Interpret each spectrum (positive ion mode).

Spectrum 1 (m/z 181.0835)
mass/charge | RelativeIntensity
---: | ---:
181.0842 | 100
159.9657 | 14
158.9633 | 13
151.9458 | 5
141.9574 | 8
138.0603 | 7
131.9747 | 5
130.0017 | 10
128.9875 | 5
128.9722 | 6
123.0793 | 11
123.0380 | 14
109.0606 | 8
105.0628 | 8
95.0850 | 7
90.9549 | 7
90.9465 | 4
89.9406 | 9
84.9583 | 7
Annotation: Ion formula probably C8H14NaO3+. This spectrum alone may not be enough to confirm it. Observed at 0.6 min.

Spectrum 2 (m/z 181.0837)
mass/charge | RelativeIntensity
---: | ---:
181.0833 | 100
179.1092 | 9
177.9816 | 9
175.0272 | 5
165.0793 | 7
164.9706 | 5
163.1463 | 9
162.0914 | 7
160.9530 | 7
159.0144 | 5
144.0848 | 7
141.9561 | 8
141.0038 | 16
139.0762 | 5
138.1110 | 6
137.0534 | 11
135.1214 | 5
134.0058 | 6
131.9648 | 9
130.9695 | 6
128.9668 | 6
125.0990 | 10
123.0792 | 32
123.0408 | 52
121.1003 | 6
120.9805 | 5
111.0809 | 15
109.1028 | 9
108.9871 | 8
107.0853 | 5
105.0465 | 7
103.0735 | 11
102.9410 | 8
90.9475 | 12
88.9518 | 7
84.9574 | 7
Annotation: Ion formula probably C8H14NaO3+. Observed at 0.6 min.

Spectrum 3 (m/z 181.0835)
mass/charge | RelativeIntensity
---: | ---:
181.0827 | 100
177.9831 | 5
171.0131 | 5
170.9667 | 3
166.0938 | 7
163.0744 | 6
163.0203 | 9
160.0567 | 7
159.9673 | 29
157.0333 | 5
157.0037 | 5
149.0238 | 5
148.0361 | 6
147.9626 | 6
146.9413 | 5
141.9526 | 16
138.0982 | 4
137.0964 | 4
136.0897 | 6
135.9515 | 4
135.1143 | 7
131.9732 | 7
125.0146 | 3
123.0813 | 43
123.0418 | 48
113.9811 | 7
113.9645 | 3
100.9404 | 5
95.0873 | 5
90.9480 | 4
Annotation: Ion formula probably C8H14NaO3+. Observed at 0.6 min.

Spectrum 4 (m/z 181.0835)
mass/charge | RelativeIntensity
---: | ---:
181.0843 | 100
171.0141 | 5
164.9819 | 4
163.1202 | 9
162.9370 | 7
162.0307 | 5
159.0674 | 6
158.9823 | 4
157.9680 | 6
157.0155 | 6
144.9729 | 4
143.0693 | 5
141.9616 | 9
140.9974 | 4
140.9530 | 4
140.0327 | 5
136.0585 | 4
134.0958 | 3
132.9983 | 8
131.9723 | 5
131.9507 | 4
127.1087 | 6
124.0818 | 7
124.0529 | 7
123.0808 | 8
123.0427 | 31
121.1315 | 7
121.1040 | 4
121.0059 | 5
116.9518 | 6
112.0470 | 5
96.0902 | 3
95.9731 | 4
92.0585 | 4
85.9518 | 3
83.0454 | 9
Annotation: Unassigned. Observed at 0.6 min.

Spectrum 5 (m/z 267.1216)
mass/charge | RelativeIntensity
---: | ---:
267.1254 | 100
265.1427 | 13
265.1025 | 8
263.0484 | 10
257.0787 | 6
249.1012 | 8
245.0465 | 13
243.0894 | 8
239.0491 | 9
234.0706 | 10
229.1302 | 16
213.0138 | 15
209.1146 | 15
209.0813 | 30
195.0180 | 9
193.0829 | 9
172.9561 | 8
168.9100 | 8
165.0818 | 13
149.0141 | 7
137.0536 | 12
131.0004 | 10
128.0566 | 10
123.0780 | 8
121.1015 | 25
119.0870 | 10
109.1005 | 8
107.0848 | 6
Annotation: Fragments with one fitting formula: 121.1015 C9H13+, 109.1005 C8H13+, 107.0848 C8H11+. Observed at 0.7 min.

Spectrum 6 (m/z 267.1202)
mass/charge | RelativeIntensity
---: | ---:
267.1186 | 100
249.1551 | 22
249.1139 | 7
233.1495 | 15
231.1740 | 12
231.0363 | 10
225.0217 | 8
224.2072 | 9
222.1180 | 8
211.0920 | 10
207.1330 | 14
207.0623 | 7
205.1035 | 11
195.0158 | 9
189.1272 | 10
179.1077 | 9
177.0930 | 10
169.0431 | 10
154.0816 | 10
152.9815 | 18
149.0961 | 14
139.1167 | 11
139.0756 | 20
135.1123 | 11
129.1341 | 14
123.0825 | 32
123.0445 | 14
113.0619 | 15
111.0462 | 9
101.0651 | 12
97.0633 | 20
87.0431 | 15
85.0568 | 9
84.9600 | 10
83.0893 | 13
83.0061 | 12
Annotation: Fragments with one fitting formula: 87.0431 C4H7O2+. Observed at 0.7 min.

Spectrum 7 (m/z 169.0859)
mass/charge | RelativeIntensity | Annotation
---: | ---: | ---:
169.0869 | 24 | C9H13O3+ (precursor)
151.0777 | 11 | 
150.9640 | 10 | 
149.0110 | 10 | 
148.0516 | 9 | 
146.0423 | 15 | 
141.0925 | 12 | 
140.1070 | 9 | 
136.0460 | 9 | 
130.0064 | 7 | 
129.9918 | 9 | 
128.9842 | 7 | 
127.0863 | 8 | 
125.0960 | 8 | C8H13O+ (loss of CO2)
124.0864 | 11 | 
123.0804 | 14 | C8H11O+ (loss of CH2O2)
111.0808 | 9 | C7H11O+ (loss of C2H2O2)
111.0466 | 17 | 
110.1057 | 5 | 
110.0693 | 18 | 
109.0644 | 100 | C7H9O+ (loss of C2H4O2)
100.0185 | 6 | 
89.0612 | 10 | 
85.9629 | 7 | 
85.0757 | 8 | 
85.0286 | 8 | C4H5O2+ (loss of C5H8O)
81.0691 | 32 | C6H9+ (loss of C3H4O3)
78.9993 | 7 | 
Annotation: Ion C9H13O3+, likely [M+H]+ of C9H12O3; structure open. Observed at 0.7 min.

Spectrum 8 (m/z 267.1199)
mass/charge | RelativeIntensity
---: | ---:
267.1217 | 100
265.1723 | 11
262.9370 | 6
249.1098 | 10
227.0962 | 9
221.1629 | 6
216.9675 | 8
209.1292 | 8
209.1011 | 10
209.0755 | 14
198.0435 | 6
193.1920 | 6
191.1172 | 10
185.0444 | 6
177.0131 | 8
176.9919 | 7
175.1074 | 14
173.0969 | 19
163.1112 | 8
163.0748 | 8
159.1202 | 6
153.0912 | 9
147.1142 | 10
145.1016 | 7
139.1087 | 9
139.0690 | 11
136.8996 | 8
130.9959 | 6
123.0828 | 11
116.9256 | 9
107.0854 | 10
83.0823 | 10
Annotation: Ion formula probably C12H20NaO5+. Observed at 0.7 min.

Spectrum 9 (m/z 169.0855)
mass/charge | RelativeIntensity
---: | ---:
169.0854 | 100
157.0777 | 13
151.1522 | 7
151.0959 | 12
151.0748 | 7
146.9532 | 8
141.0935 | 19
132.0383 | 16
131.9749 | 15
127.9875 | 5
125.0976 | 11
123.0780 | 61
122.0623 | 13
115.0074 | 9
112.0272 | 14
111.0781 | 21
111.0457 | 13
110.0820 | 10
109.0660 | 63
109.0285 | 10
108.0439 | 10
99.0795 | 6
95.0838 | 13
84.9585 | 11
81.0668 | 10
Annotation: Ion C9H13O3+, likely [M+H]+ of C9H12O3; structure open. Observed at 0.8 min.

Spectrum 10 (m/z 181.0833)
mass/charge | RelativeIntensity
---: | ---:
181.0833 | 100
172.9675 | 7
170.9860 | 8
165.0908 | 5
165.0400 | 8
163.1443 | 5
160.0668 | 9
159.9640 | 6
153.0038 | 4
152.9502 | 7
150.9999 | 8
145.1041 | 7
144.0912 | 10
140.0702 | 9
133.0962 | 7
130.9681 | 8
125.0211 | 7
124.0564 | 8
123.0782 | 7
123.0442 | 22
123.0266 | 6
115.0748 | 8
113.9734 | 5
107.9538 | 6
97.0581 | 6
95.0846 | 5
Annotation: Ion formula probably C8H14NaO3+. Observed at 0.8 min.

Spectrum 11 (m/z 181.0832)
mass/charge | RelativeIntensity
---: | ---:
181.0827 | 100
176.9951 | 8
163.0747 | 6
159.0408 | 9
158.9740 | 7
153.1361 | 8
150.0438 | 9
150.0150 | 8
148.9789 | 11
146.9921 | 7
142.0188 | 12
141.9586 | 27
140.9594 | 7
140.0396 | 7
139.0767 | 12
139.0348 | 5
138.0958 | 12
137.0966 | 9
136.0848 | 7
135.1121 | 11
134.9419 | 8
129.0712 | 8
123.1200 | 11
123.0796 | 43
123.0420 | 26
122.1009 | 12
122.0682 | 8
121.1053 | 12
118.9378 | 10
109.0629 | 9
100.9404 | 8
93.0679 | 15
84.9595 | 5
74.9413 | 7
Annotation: Ion formula probably C8H14NaO3+. Observed at 1.0 min.

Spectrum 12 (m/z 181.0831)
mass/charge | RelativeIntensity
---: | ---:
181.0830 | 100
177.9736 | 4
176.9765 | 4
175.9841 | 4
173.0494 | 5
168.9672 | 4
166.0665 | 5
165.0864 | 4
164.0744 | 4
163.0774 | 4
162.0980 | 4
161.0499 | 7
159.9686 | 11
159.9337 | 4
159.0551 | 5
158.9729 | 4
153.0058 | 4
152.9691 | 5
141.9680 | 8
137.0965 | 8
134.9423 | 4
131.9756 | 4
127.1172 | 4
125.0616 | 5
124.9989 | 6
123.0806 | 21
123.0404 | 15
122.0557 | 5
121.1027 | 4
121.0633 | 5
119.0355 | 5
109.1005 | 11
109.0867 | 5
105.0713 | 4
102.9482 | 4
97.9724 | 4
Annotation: Ion C8H14NaO3+, likely [M+Na]+ of C8H14O3; structure open. Observed at 1.1 min.

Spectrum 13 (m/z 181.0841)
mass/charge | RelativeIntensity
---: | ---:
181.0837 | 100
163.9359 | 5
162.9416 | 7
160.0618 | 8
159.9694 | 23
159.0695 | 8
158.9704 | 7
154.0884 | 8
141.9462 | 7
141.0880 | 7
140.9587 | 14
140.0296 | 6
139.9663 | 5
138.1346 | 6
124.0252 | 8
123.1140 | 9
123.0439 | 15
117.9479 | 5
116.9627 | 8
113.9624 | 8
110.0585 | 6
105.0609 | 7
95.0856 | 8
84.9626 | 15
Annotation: Ion formula probably C8H14NaO3+. A better scan would help confirm this. Observed at 1.1 min.

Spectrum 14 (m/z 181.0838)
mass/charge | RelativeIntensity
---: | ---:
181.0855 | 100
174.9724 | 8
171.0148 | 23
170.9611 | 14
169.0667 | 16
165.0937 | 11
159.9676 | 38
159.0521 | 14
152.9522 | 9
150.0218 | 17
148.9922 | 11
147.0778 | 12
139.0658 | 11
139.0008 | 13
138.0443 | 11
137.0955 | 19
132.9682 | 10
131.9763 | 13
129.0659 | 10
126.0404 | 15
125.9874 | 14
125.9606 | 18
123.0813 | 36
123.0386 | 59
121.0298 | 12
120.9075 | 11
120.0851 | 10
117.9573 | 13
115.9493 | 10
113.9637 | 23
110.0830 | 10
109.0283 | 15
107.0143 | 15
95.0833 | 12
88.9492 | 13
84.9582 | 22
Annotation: Precursor loses C3H2O3 to 95.0833. Observed at 1.2 min.

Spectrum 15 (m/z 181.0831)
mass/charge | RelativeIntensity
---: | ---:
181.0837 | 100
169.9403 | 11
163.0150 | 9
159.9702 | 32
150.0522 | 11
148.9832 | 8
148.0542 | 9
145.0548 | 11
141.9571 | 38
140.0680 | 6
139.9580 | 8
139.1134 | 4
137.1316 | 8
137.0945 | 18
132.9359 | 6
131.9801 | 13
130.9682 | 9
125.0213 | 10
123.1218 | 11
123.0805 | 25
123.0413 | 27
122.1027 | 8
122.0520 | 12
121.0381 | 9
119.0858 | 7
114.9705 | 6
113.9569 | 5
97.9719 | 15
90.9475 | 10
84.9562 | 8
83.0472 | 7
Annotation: Ion formula probably C8H14NaO3+. A better scan would help confirm this. Observed at 1.2 min.

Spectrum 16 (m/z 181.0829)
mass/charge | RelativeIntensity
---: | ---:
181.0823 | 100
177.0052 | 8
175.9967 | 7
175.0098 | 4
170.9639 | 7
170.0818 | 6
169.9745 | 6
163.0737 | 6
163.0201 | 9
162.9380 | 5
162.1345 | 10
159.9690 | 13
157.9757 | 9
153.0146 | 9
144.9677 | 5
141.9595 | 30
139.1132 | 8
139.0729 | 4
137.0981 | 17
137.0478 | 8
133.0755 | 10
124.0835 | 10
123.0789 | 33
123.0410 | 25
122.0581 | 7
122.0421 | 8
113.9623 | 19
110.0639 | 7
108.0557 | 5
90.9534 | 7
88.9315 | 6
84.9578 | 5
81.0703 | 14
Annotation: Ion formula probably C8H14NaO3+. A better scan would help confirm this. Observed at 1.2 min.

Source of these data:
Mass spectrometer: maXis
Run type: blank
Method: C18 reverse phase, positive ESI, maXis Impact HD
Study: HMP cultures full set
Tags: bacteria, cultures, gut
MassIVE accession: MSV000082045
